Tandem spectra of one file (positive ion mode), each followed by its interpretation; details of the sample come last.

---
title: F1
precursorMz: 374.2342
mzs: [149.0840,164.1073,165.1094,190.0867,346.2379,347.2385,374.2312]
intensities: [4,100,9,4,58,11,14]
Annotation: Best ion formula, uncertain: C22H32NO4+. Retention 339 s.
Peaks: 164.1073 C10H14NO+ | 190.0867 C11H12NO2+ (C11H20O2 lost) | 346.2379 C21H32NO3+ (CO lost) | 374.2312 C22H32NO4+ (precursor)

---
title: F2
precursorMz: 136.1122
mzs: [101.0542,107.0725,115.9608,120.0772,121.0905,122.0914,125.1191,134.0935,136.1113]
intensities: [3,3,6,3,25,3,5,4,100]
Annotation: Best ion formula, uncertain: C9H14N+. This scan alone may not settle the call. Retention 511 s.

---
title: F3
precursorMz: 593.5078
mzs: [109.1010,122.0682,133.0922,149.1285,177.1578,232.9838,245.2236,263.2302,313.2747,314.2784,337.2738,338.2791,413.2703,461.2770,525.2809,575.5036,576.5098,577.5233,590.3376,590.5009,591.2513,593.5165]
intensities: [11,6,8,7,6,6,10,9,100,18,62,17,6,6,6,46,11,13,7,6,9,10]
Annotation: Best ion formula, uncertain: C37H69O5+. Retention 559 s.
Peaks: 109.1010 C8H13+ | 245.2236 C18H29+ | 313.2747 C19H37O3+ | 337.2738 C21H37O3+ | 575.5036 C37H67O4+ (H2O lost) | 593.5165 C37H69O5+ (precursor)

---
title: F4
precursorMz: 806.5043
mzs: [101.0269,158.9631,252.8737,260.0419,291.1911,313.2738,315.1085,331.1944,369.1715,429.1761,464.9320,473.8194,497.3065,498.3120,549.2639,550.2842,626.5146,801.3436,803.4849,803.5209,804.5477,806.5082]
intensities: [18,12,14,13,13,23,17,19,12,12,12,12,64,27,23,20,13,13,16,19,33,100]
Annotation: Best ion formula, uncertain: C43H74NaO12+. What was isolated is the M+1 isotope of that ion. Retention 580 s.

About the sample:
Sample origin: Cyanobacteria
Acquired on: maXis
Preparation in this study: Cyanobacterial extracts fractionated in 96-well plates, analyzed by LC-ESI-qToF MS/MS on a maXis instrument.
This injection: method: LC-ESI-qToF MS/MS, maXis
Dataset: Cyanobacteria
